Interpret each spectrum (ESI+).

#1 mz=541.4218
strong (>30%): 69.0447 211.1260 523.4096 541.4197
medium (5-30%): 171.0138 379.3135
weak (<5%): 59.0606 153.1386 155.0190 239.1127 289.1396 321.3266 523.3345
Tentative composition C30H57N2O6+. Another ion of the same compound would help confirm this. RT 591 s.

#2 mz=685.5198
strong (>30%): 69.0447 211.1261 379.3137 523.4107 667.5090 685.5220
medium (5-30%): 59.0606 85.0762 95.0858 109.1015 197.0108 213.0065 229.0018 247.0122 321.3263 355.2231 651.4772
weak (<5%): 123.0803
Neutral losses: H2O to 667.5090. By mass alone: 109.1015 C8H13+, 95.0858 C7H11+, 85.0762 C4H9N2+, 69.0447 C3H5N2+, 59.0606 C2H7N2+. RT 591 s.

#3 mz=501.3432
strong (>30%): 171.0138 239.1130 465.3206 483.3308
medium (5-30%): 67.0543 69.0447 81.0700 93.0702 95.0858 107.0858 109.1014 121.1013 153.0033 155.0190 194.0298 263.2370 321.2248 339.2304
By mass alone: 109.1014 C8H13+, 107.0858 C8H11+, 95.0858 C7H11+, 93.0702 C7H9+, 81.0700 C6H9+, 69.0447 C3H5N2+, 67.0543 C5H7+. RT 592 s.

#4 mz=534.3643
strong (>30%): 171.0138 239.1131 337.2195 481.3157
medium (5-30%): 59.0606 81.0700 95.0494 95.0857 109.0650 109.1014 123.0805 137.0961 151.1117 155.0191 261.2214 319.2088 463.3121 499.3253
By mass alone: 151.1117 C10H15O+, 137.0961 C9H13O+, 109.1014 C8H13+, 109.0650 C7H9O+, 95.0857 C7H11+, 95.0494 C6H7O+, 81.0700 C6H9+, 59.0606 C2H7N2+. RT 593 s.

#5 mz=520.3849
strong (>30%): 171.0139 [C3H7O8+] 239.1130 [C9H19O7+] 323.2404 467.3365 [C27H47O6+] 485.3471 [C27H49O7+]
medium (5-30%): 67.0543 [C5H7+] 69.0699 [C5H9+] 81.0700 [C6H9+] 83.0857 [C6H11+] 95.0858 [C7H11+] 109.1014 [C8H13+] 121.1012 123.1170 155.0190 [C3H7O7+] 194.0296 [C5H8NO7+] 262.1291 [C11H20NO6+] 341.2510 401.2533
Tentative composition C27H54NO8+. Another ion of the same compound would help confirm this. RT 593 s.

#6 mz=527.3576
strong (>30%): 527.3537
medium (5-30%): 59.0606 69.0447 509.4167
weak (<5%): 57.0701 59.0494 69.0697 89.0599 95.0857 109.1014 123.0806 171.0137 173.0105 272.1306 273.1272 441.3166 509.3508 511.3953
By mass alone: 109.1014 C8H13+, 69.0447 C3H5N2+, 59.0606 C2H7N2+. RT 595 s.

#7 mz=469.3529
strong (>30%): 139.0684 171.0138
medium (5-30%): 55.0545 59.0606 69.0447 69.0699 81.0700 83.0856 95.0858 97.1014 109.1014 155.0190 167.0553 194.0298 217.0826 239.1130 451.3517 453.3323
By mass alone: 109.1014 C8H13+, 97.1014 C7H13+, 95.0858 C7H11+, 83.0856 C6H11+, 81.0700 C6H9+, 69.0699 C5H9+, 69.0447 C3H5N2+, 59.0606 C2H7N2+, 55.0545 C4H7+. RT 595 s.

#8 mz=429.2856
strong (>30%): 167.0553 [C5H11O6+] 321.2247 339.2350 411.2740 [C23H39O6+]
medium (5-30%): 67.0543 [C5H7+] 69.0699 [C5H9+] 79.0543 [C6H7+] 81.0700 [C6H9+] 93.0701 [C7H9+] 95.0161 95.0857 [C7H11+] 107.0857 [C8H11+] 109.1014 [C8H13+] 121.1012 133.1011 [C10H13+] 149.0447 [C5H9O5+] 169.0346 [C4H9O7+] 429.2850 [C23H41O7+ (precursor)]
Tentative composition C23H41O7+. Another ion of the same compound would help confirm this. RT 596 s.

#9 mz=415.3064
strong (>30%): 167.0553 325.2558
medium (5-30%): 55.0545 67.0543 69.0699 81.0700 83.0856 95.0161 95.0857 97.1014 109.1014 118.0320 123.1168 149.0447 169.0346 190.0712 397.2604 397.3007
By mass alone: 149.0447 C5H9O5+, 109.1014 C8H13+, 97.1014 C7H13+, 95.0857 C7H11+, 83.0856 C6H11+, 81.0700 C6H9+, 69.0699 C5H9+, 67.0543 C5H7+, 55.0545 C4H7+. RT 596 s.

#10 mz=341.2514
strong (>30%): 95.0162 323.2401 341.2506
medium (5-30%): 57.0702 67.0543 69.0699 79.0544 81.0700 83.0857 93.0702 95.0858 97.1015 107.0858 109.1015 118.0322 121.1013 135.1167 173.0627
Tentative formulas, best first: C20H37O2S+ 0.64. If C20H37O2S+: peaks explained: 323.2401 C20H35OS+, 173.0627 C8H13O2S+, 135.1167 C10H15+, 109.1015 C8H13+, 107.0858 C8H11+, 97.1015 C7H13+, 95.0858 C7H11+, 95.0162 C2H7O2S+, 93.0702 C7H9+, 83.0857 C6H11+, 81.0700 C6H9+, 79.0544 C6H7+, 69.0699 C5H9+, 67.0543 C5H7+, 57.0702 C4H9+. Neutral losses: H2O to 323.2401. RT 596 s.

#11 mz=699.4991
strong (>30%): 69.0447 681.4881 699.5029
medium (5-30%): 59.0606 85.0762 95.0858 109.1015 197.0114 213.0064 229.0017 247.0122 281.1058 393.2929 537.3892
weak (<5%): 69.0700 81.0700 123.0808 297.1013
Neutral losses: H2O to 681.4881. By mass alone: 109.1015 C8H13+, 95.0858 C7H11+, 85.0762 C4H9N2+, 81.0700 C6H9+, 69.0700 C5H9+, 69.0447 C3H5N2+, 59.0606 C2H7N2+. RT 596 s.

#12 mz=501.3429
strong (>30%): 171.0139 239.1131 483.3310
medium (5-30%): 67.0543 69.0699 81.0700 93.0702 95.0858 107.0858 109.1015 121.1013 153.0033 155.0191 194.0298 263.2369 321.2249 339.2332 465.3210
Neutral losses: 2 H2O to 465.3210. By mass alone: 109.1015 C8H13+, 107.0858 C8H11+, 95.0858 C7H11+, 93.0702 C7H9+, 81.0700 C6H9+, 69.0699 C5H9+, 67.0543 C5H7+. RT 598 s.

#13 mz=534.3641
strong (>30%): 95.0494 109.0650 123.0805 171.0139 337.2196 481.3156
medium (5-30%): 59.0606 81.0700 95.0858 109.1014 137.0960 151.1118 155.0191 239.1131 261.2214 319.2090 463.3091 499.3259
By mass alone: 151.1118 C10H15O+, 137.0960 C9H13O+, 109.1014 C8H13+, 109.0650 C7H9O+, 95.0858 C7H11+, 95.0494 C6H7O+, 81.0700 C6H9+, 59.0606 C2H7N2+. RT 599 s.

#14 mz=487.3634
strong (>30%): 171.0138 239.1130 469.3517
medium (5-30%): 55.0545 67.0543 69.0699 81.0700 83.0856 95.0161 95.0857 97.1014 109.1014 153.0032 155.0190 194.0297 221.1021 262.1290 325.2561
By mass alone: 109.1014 C8H13+, 97.1014 C7H13+, 95.0857 C7H11+, 83.0856 C6H11+, 81.0700 C6H9+, 69.0699 C5H9+, 67.0543 C5H7+, 55.0545 C4H7+. RT 599 s.

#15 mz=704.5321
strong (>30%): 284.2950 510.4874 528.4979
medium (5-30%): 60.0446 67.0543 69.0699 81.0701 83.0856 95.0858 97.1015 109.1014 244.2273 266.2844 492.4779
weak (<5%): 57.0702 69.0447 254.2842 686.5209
Ion formula C38H74NO10+; adduct and structure open. RT 601 s.

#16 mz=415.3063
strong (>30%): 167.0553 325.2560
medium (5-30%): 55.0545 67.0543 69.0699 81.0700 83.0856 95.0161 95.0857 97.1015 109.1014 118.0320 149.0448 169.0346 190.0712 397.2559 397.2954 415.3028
Neutral losses: H2O to 397.2954. By mass alone: 149.0448 C5H9O5+, 109.1014 C8H13+, 97.1015 C7H13+, 95.0857 C7H11+, 83.0856 C6H11+, 81.0700 C6H9+, 69.0699 C5H9+, 67.0543 C5H7+, 55.0545 C4H7+. RT 602 s.

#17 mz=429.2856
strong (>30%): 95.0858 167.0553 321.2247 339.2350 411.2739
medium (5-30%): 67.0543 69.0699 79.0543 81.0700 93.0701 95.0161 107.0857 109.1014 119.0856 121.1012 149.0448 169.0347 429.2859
By mass alone: 149.0448 C5H9O5+, 119.0856 C9H11+, 109.1014 C8H13+, 107.0857 C8H11+, 95.0858 C7H11+, 93.0701 C7H9+, 81.0700 C6H9+, 79.0543 C6H7+, 69.0699 C5H9+, 67.0543 C5H7+. RT 602 s.

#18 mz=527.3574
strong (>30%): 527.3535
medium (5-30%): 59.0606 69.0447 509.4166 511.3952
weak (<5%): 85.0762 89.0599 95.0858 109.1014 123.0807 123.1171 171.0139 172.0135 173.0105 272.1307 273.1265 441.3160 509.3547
By mass alone: 69.0447 C3H5N2+, 59.0606 C2H7N2+. RT 602 s.

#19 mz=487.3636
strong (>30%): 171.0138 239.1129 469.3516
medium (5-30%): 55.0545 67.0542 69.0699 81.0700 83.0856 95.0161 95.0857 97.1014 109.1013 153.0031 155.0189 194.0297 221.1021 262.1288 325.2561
By mass alone: 109.1013 C8H13+, 97.1014 C7H13+, 95.0857 C7H11+, 83.0856 C6H11+, 81.0700 C6H9+, 69.0699 C5H9+, 67.0542 C5H7+, 55.0545 C4H7+. RT 605 s.

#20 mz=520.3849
strong (>30%): 171.0138 [C3H7O8+] 239.1130 [C9H19O7+] 323.2403 467.3364 [C27H47O6+] 485.3469 [C27H49O7+]
medium (5-30%): 67.0543 [C5H7+] 81.0700 [C6H9+] 95.0161 95.0857 [C7H11+] 109.1014 [C8H13+] 121.1012 153.0031 [C3H5O7+] 155.0190 [C3H7O7+] 194.0297 [C5H8NO7+] 262.1291 [C11H20NO6+] 265.2529 [C18H33O+] 341.2508 401.2531
Tentative composition C27H54NO8+. Another ion of the same compound would help confirm this. RT 606 s.

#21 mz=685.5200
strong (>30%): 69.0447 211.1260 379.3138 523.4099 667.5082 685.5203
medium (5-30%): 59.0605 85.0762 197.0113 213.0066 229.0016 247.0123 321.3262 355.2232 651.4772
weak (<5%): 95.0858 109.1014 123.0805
By mass alone: 85.0762 C4H9N2+, 69.0447 C3H5N2+, 59.0605 C2H7N2+. RT 607 s.

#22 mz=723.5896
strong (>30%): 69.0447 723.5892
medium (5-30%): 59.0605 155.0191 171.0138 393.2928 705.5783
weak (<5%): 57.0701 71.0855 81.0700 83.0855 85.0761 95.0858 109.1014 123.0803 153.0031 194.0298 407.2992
Neutral losses: H2O to 705.5783. By mass alone: 95.0858 C7H11+, 85.0761 C4H9N2+, 81.0700 C6H9+, 69.0447 C3H5N2+, 59.0605 C2H7N2+. RT 608 s.

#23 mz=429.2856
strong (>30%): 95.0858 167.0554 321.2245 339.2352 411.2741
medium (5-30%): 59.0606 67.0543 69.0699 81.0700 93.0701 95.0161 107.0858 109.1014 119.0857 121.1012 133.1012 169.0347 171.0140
Neutral losses: H2O to 411.2741. By mass alone: 133.1012 C10H13+, 119.0857 C9H11+, 109.1014 C8H13+, 107.0858 C8H11+, 95.0858 C7H11+, 93.0701 C7H9+, 81.0700 C6H9+, 69.0699 C5H9+, 67.0543 C5H7+, 59.0606 C2H7N2+. RT 608 s.

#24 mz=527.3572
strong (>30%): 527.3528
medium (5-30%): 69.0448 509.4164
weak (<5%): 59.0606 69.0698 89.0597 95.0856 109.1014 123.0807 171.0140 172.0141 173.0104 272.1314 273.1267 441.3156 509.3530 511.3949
By mass alone: 69.0448 C3H5N2+, 59.0606 C2H7N2+. RT 609 s.

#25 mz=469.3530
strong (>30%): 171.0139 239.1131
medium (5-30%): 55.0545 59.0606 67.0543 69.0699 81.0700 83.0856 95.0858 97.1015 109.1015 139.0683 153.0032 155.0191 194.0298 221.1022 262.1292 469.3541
Tentative composition C27H49O6+. The call may need more than this one scan. Much of the strong signal is not assigned to this ion. RT 609 s.

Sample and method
MS platform: Q Exactive
Run type: pooled QC
Method: positive mode, Q Exactive, MS2 DDA
Study: DOM LCMS Interlab Ring Trial - Lab 2
MassIVE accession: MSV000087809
